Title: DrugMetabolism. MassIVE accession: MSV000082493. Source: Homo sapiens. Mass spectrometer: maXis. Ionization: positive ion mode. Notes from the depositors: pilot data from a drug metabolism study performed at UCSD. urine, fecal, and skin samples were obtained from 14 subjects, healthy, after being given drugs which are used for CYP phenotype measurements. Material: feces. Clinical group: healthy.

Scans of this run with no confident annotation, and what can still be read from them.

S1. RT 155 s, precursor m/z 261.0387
171.0420 <83> C11H7O2+ (C2H2O4 lost), 172.0414 <20>, 190.0522 <17>, 199.0361 <139> C12H7O3+ (CH2O3 lost), 214.0285 <31>, 215.0262 <33>, 216.0372 <14>, 243.0050 <16>, 243.0302 <119> C13H7O5+ (H2O lost), 261.0383 <1000> C13H9O6+ (precursor)
Call: Tentative composition C13H9O6+. Estimated probability 0.56.

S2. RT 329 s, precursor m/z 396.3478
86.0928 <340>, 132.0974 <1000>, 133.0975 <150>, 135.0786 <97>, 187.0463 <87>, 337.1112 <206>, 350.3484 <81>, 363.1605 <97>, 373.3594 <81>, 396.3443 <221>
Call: Tentative composition C24H46NO3+. Some main peaks are unassigned, so the spectrum may be mixed.

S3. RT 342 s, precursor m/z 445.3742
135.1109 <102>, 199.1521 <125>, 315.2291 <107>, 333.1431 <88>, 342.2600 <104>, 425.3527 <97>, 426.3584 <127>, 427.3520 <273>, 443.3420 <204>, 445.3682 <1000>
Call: Fragments with one fitting formula: 135.1109 C5H15N2O2+. No formula scored well. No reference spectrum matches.

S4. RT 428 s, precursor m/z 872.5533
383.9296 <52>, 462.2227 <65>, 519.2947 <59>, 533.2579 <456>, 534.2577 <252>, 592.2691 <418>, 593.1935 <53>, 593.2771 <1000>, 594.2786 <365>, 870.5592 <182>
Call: Tentative composition C48H84KNO8P+. This ion alone may not settle the call.
